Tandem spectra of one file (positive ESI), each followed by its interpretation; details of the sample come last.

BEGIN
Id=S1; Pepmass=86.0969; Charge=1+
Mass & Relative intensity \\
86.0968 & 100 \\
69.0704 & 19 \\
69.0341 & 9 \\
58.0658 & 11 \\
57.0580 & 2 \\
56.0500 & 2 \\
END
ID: Ion C5H12N+, likely [M+H]+ of C5H11N; structure open. (p = 0.90). Retention time: 520 s.
Annotated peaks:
  86.0968 = C5H12N+ (precursor)
  69.0704 = C5H9+ loss of NH3
  58.0658 = C3H8N+ loss of C2H4
  56.0500 = C3H6N+ loss of C2H6
Candidates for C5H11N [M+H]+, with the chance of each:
  0.20 Piperidine, C1CCNCC1
  0.10 3-methylbutan-1-imine, CC(C)CC=N
  0.04 2-methylbutan-1-imine, CCC(C)C=N
  0.66 something else

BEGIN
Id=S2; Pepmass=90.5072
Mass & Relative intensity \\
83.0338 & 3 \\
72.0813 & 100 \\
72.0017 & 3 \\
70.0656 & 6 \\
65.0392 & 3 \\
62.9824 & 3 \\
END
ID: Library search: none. Formula: undetermined. Retention time: 520 s.

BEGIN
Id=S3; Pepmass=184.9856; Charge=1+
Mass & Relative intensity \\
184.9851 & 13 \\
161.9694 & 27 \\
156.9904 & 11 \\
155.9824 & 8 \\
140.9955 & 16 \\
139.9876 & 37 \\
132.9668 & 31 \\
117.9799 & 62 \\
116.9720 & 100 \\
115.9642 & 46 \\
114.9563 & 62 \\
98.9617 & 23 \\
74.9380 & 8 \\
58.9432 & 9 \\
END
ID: Reads as inorganic or metal-containing ion. (p = 0.80). Retention time: 519 s.

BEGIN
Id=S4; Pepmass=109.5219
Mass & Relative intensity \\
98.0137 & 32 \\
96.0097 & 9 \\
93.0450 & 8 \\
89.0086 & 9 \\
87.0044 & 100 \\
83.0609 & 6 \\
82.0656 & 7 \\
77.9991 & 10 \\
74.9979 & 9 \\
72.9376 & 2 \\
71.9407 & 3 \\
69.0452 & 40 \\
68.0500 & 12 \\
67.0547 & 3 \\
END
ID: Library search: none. Formula: undetermined. Retention time: 523 s.

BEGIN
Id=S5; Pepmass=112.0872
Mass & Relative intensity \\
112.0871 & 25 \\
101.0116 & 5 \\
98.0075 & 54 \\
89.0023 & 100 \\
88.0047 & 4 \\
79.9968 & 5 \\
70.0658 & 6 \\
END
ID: Ion C5H10N3+, likely [M+H]+ of C5H9N3; structure open. Some main peaks are unassigned, so the spectrum may be mixed. Retention time: 523 s.

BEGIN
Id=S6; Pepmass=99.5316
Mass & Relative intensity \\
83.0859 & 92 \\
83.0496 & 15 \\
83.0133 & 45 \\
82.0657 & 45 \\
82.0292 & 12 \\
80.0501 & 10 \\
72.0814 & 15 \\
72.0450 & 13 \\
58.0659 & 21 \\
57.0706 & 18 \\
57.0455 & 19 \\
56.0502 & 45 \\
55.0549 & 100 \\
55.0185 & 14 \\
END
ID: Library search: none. Formula: undetermined. Retention time: 520 s.

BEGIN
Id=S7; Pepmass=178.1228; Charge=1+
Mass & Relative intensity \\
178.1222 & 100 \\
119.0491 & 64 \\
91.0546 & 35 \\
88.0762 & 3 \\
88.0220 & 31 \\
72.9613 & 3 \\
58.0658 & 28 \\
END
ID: [M]+ of C11H16NO; best candidate, uncertain: trimethyl(phenacyl)azanium, C[N+](C)(C)CC(=O)c1ccccc1. (p = 0.51). Retention time: 522 s.
Annotated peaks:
  178.1222 = C11H16NO+ (precursor)
  119.0491 = C8H7O+ loss of C3H9N
  91.0546 = C7H7+ loss of C4H9NO
  88.0762 = C4H10NO+ loss of C7H6
  58.0658 = C3H8N+
Candidates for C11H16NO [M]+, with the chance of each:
  0.51 trimethyl(phenacyl)azanium, C[N+](C)(C)CC(=O)c1ccccc1
  0.49 something else

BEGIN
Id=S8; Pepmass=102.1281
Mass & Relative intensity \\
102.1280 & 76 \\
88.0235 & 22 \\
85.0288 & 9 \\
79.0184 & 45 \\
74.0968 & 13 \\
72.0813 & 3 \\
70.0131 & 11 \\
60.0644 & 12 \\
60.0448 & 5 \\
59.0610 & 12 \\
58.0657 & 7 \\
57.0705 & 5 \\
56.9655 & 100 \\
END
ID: Composition C6H16N+; not identified further. Some main peaks are unassigned, so the spectrum may be mixed. Retention time: 524 s.

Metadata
Acquired on: Q Exactive Plus
Study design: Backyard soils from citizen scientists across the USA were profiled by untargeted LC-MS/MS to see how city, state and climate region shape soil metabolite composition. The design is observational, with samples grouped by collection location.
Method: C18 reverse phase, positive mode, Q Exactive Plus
State: OK
Material: backyard soil
Extract: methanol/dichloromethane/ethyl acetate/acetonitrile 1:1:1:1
Setting: city: Binger
Project: Universtiy of Oklahoma USA soils 2019
Tags: soil, citizen science
